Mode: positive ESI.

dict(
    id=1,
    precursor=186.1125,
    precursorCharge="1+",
    msms=[(123.0807,100,"C8H11O+ (loss of CH5NO2)"),(126.0916,39,"C7H12NO+ (loss of C2H4O2)"),(168.1019,98,"C9H14NO2+ (loss of H2O)"),(186.1109,37)]
)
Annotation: Ion C9H16NO3+, likely [M+H]+ of C9H15NO3; structure open. RT = 274 s Collision energy 30.
Ranked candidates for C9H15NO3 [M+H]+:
  Ecgonine, CN1C2CCC1C(C(=O)O)C(O)C2 0.34
  2-[(1R,5S)-3-oxa-9-azabicyclo[3.3.1]nonan-7-yl]acetic acid, O=C(O)CC1CC2COCC(C1)N2 0.03
  something else 0.63

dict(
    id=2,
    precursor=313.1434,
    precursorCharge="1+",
    msms=[(89.1088,14),(91.0500,14),(91.0548,100,"C7H7+"),(149.0235,52,"C8H5O3+ (loss of C11H16O)")]
)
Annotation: [M+H]+ of C19H20O4; probably Benzyl butyl phthalate, CCCCOC(=O)c1ccccc1C(=O)OCc1ccccc1 or a near isomer. The spectrum may be mixed. RT = 275 s Collision energy 30.
Ranked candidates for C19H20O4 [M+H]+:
  Benzyl butyl phthalate, CCCCOC(=O)c1ccccc1C(=O)OCc1ccccc1 0.82
  something else 0.18

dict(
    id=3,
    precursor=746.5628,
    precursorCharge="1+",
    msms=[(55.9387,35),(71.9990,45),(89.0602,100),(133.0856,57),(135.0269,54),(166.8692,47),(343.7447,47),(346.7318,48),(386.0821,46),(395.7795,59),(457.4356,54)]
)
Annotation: Tentative composition C37H80NO13+. RT = 275 s Collision energy 30.

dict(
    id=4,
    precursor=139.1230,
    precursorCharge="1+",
    msms=[(83.0612,3,"C4H7N2+ (loss of C4H8)"),(109.0767,1,"C6H9N2+ (loss of C2H6)"),(110.0843,5),(139.1230,100,"C8H15N2+ precursor")]
)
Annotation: Ion C8H15N2+, likely [M+H]+ of C8H14N2; structure open. RT = 276 s Collision energy 30.

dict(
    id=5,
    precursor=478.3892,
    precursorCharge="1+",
    msms=[(55.0479,2),(79.9470,2),(83.9027,2),(88.1129,100,"C5H14N+"),(102.1282,11,"C6H16N+"),(310.2755,3),(324.7736,3),(459.0147,3)]
)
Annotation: Tentative composition C29H52NO4+. Class: Steroids and steroid derivatives. RT = 276 s Collision energy 30.

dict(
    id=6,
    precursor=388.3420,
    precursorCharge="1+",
    msms=[(76.8937,18),(88.1125,18),(104.0265,16),(111.0445,30,"C6H7O2+"),(129.0550,100,"C6H9O3+"),(147.0652,59,"C6H11O4+"),(191.0062,22),(226.0682,18),(357.9258,18)]
)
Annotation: Tentatively Di(2-ethylhexyl) adipate, CCCCC(CC)COC(=O)CCCCC(=O)OCC(CC)CCCC (C22H42O4, [M+NH4]+). RT = 276 s Collision energy 30.
Ranked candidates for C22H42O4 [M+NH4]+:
  Di(2-ethylhexyl) adipate, CCCCC(CC)COC(=O)CCCCC(=O)OCC(CC)CCCC 0.59
  Dioctyl adipate, CCCCCCCCOC(=O)CCCCC(=O)OCCCCCCCC 0.13
  dioctan-2-yl hexanedioate, CCCCCCC(C)OC(=O)CCCCC(=O)OC(C)CCCCCC 0.03
  something else 0.25

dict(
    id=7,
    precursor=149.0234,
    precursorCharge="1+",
    msms=[(105.0337,65,"C7H5O+ (loss of CO2)"),(121.0286,18,"C7H5O2+ (loss of CO)"),(149.0234,100,"C8H5O3+ precursor")]
)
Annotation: Ion formula C8H5O3+; adduct and structure open. This scan alone may not settle the call. RT = 276 s Collision energy 30.

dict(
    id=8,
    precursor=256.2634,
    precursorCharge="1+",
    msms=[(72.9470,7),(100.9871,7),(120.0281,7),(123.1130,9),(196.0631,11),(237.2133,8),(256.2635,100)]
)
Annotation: Ion formula C16H34NO+; adduct and structure open. This scan alone may not settle the call. RT = 277 s Collision energy 30.

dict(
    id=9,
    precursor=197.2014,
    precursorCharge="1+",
    msms=[(65.0494,6),(71.0865,13,"C5H11+ (loss of C7H14N2)"),(88.1133,9,"C5H14N+ (loss of C7H11N)"),(98.0970,12,"C6H12N+ (loss of C6H13N)"),(100.1126,17,"C6H14N+ (loss of C6H11N)"),(112.1126,7,"C7H14N+ (loss of C5H11N)"),(128.0010,9),(179.1541,22),(197.2013,100,"C12H25N2+ precursor")]
)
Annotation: Tentative composition C12H25N2+. RT = 277 s Collision energy 30.

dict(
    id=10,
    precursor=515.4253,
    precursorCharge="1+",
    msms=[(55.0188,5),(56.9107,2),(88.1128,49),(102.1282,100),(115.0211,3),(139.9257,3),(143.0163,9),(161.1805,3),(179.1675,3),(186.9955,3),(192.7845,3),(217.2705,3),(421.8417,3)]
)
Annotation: No confident formula. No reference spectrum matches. RT = 278 s Collision energy 30.

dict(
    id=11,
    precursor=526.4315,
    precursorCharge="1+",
    msms=[(56.0302,16),(71.0859,22,"C5H11+"),(89.0605,100),(89.1143,17),(133.0861,57),(278.8651,21),(445.6634,26),(450.1816,23)]
)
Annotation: Tentative composition C27H60NO8+. RT = 279 s Collision energy 30.
Ranked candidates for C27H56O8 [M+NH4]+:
  CCCCCCCCCCCCCOCCOCCOCCOCCOCCOCCOCCO 0.10
  CCCCCCCCOCCOCCOCCOCCOCCOCCOCCOCCCCC 0.04
  CCCCCCCCOCCOCCOCCOCCOCCOCCOCCOCC(C)CC 0.04
  something else 0.82

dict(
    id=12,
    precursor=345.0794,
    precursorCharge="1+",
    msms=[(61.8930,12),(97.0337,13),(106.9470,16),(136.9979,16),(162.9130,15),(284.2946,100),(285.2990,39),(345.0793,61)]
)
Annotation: Tentative composition C12H18NaO10+. This ion alone may not settle the call. Much of the strong signal is not assigned to this ion. RT = 279 s Collision energy 30.

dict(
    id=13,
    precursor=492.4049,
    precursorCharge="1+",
    msms=[(53.0118,4),(60.0818,5,"C3H10N+"),(68.0720,4),(73.0586,4),(74.0970,4),(102.1283,100,"C6H16N+"),(138.0283,4),(232.7406,4),(484.6653,5)]
)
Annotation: Tentative composition C30H54NO4+. This scan alone may not settle the call. RT = 279 s Collision energy 30.

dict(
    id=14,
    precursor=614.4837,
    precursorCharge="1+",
    msms=[(54.0254,25),(89.0602,100,"C4H9O2+"),(133.0859,75,"C6H13O3+"),(240.2695,36,"C16H34N+"),(280.9565,39),(548.3434,38),(553.6469,37),(606.9255,32)]
)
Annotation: Tentative composition C31H68NO10+. RT = 280 s Collision energy 30.

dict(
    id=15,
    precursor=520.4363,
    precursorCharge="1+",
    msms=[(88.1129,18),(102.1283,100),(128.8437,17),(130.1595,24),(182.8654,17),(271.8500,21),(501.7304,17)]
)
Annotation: Tentative formulas, best first: C32H58NO4+ (score 0.59, explains 53%). If C32H58NO4+: main product ions: 130.1595 C8H20N+, 102.1283 C6H16N+, 88.1129 C5H14N+. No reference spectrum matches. RT = 280 s Collision energy 30.

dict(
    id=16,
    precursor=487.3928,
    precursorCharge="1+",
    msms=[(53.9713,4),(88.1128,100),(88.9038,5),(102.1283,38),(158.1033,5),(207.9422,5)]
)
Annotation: Tentative formulas, best first: C27H55N2O3S+ (score 0.22, explains 65%). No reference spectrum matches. RT = 281 s Collision energy 30.

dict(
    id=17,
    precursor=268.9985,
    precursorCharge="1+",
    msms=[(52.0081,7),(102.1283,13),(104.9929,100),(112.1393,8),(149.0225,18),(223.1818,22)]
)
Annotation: Probably not a sample metabolite as such: salt cluster ion, C6H9O6Na4+. This scan alone may not settle the call. The spectrum may be mixed. RT = 281 s Collision energy 30.

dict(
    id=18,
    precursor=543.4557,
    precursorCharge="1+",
    msms=[(88.1125,13,"C5H14N+"),(102.1282,100,"C6H16N+"),(130.1588,13,"C8H20N+"),(157.1660,11),(231.0372,12),(365.1249,17),(518.8642,13)]
)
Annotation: Tentative composition C27H63N2O8+. This ion alone may not settle the call. RT = 281 s Collision energy 30.

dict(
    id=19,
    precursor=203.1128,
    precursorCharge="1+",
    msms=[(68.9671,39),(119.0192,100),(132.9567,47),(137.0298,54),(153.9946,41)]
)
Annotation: Probably not a sample metabolite as such: magnesium adduct ion, MgC8H19O4+. This scan alone may not settle the call. The spectrum may be mixed. RT = 281 s Collision energy 30.

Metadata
Organism: Homo sapiens
Acquired on: Thermo Q Exactive Orbitrap
Study design: Untargeted lipidomics of whole blood from patients with maple syrup urine disease (MSUD), MSUD patients after liver transplantation, and healthy controls. The study asks how blood lipid profiles differ between these groups.
Sample metadata: extract: methanol; method: reversed-phase C18, positive mode; material: whole blood; clinical group: MSUD after liver transplant; sample source: Whole blood
Data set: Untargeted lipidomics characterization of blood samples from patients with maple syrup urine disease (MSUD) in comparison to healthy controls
